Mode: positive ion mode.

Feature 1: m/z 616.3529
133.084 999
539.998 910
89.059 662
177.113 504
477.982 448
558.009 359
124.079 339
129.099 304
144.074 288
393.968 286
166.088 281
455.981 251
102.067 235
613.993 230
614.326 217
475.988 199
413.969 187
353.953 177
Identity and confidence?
Fragments with one fitting formula: 89.059 C4H9O2+. Commonly read as 89.059 (polyethylene glycol unit), though other structures fit. Retention 4.4 min.

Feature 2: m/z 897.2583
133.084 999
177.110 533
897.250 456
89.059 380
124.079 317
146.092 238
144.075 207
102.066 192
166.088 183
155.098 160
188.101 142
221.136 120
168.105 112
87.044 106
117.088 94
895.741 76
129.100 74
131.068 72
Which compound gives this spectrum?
Fragments with one fitting formula: 144.075 C5H10N3O2+, 89.059 C4H9O2+, 87.044 C4H7O2+. Commonly read as 89.059 (polyethylene glycol unit), though other structures fit. Retention 4.8 min.

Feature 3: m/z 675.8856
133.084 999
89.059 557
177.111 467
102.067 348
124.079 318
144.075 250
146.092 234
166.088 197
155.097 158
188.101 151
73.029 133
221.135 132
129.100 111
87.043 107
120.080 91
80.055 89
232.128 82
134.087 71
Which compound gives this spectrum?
Fragments with one fitting formula: 89.059 C4H9O2+, 87.043 C4H7O2+, 73.029 C3H5O2+. Commonly read as 89.059 (polyethylene glycol unit), though other structures fit. Retention 4.6 min.

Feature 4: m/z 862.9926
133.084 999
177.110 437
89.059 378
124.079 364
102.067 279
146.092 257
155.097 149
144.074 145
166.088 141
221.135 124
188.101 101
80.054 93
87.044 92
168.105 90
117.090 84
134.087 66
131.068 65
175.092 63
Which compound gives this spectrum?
Fragments with one fitting formula: 89.059 C4H9O2+, 87.044 C4H7O2+. Commonly read as 89.059 (polyethylene glycol unit), though other structures fit. Retention 4.8 min.

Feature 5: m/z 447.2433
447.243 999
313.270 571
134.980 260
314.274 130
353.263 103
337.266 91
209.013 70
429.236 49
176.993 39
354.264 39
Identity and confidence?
[M+Na]+ of C20H41O7P; a weak lead is CCCCCCCCCCCCCCCC(=O)OCC(O)COP(=O)(O)OC or something close to it. Likely class: Glycerophospholipids. Confidence 0.62. Retention 6.7 min.
Ranked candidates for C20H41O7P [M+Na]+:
CCCCCCCCCCCCCCCC(=O)OCC(O)COP(=O)(O)OC (0.62)
other (0.38)
Peaks:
134.980: CH5NaO4P+
313.270: C19H37O3+
353.263: C19H38NaO4+ (CH3O3P lost)
429.236: C20H39NaO6P+ (H2O lost)
447.243: C20H41NaO7P+ (precursor)

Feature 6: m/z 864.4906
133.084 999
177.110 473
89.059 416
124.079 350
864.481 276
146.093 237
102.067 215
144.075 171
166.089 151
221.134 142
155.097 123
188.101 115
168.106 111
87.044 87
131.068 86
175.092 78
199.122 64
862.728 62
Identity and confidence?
Fragments with one fitting formula: 89.059 C4H9O2+, 87.044 C4H7O2+. Commonly read as 89.059 (polyethylene glycol unit), though other structures fit. Retention 4.8 min.

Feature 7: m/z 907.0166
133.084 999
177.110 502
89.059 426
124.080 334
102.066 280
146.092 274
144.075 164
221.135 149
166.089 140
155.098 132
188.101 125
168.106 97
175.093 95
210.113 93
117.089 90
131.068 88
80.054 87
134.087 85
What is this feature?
Fragments with one fitting formula: 144.075 C5H10N3O2+, 89.059 C4H9O2+. Commonly read as 89.059 (polyethylene glycol unit), though other structures fit. Retention 4.8 min.

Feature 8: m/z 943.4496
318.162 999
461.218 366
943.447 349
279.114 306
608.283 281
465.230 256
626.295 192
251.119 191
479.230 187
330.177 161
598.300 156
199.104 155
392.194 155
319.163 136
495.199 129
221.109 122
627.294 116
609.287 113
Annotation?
Ion formula probably C45H67N8O12S+. Confidence 0.62. Retention 4.0 min.

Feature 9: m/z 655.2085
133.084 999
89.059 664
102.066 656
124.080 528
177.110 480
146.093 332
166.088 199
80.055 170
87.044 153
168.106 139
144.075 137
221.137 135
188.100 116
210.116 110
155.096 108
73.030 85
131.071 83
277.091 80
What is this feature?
Fragments with one fitting formula: 89.059 C4H9O2+, 87.044 C4H7O2+, 73.030 C3H5O2+. Commonly read as 89.059 (polyethylene glycol unit), though other structures fit. Retention 4.9 min.

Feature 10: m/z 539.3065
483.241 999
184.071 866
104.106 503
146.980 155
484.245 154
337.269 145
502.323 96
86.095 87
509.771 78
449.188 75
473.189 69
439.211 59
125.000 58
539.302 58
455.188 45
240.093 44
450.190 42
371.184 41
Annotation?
Losses from the precursor: C4H8 to 483.241. Fragments with one fitting formula: 104.106 C5H14NO+, 86.095 C5H12N+. Commonly read as 104.106 (choline), though other structures fit. Retention 6.1 min.

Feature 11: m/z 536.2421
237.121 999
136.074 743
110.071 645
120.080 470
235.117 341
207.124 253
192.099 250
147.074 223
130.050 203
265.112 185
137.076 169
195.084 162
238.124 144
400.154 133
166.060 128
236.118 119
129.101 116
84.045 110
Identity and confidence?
Fragments with one fitting formula: 147.074 C5H11N2O3+, 84.045 C4H6NO+. Retention 3.4 min.

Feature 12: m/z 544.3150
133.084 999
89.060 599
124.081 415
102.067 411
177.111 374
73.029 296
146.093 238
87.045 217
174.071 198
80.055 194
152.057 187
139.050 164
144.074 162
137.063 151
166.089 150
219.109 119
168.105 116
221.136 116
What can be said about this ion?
Fragments with one fitting formula: 89.060 C4H9O2+, 87.045 C4H7O2+, 73.029 C3H5O2+. Commonly read as 89.060 (polyethylene glycol unit), though other structures fit. Retention 4.9 min.

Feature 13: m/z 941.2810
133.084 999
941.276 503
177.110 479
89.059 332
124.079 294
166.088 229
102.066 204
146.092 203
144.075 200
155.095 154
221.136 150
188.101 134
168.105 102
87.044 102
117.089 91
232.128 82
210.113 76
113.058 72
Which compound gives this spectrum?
Fragments with one fitting formula: 89.059 C4H9O2+, 87.044 C4H7O2+. Commonly read as 89.059 (polyethylene glycol unit), though other structures fit. Retention 4.9 min.

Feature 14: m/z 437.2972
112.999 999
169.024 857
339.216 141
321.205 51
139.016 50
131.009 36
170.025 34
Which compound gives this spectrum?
Ion formula probably C22H46O6P+. Confidence 0.69. Retention 7.9 min.
Ranked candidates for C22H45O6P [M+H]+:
CCCCCCCCCCCCCCCCC=COCC(O)COP(=O)(O)OC (in silico) (0.09)
CCCCCCCCCCCCCCCCCC1OCC(COP(=O)(O)OC)O1 (in silico) (0.05)
other (0.86)
Peaks:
112.999: CH6O4P+
169.024: C4H10O5P+

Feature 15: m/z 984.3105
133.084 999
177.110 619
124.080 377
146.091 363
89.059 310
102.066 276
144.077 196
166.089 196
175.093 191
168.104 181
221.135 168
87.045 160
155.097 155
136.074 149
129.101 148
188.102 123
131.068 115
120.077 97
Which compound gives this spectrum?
Fragments with one fitting formula: 89.059 C4H9O2+, 87.045 C4H7O2+. Commonly read as 89.059 (polyethylene glycol unit), though other structures fit. Retention 4.9 min.

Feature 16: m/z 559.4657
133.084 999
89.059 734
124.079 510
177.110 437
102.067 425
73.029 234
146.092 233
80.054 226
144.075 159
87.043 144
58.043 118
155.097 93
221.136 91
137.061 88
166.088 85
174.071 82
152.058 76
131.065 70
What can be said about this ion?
Fragments with one fitting formula: 89.059 C4H9O2+, 87.043 C4H7O2+, 73.029 C3H5O2+. Commonly read as 89.059 (polyethylene glycol unit), though other structures fit. Retention 4.9 min.

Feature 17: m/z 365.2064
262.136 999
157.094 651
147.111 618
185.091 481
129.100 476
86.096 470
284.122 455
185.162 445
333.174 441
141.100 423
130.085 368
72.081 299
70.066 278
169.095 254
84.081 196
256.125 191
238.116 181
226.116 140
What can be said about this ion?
Fragments with one fitting formula: 86.096 C5H12N+, 84.081 C5H10N+, 72.081 C4H10N+, 70.066 C4H8N+. Commonly read as 86.096 (leucine or isoleucine immonium), 84.081 (lysine or pipecolate immonium), 70.066 (proline immonium), though other structures fit. Retention 0.9 min.

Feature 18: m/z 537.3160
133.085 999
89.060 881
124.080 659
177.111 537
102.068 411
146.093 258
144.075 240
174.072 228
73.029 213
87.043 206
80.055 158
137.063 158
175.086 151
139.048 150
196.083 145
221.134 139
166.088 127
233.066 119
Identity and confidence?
Fragments with one fitting formula: 89.060 C4H9O2+, 87.043 C4H7O2+, 73.029 C3H5O2+. Commonly read as 89.060 (polyethylene glycol unit), though other structures fit. Retention 4.9 min.

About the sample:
Organism or sample type: Homo sapiens
MS platform: impact
Study design: Metabolomics of intestinal biopsies from people with inflammatory bowel disease (IBD), sampled at several time points. Runs include blanks, solvent tests, standard mixes and a pooled QC alongside the biopsy samples.
Clinical group: inflammatory bowel disease
Material: intestinal biopsy
MassIVE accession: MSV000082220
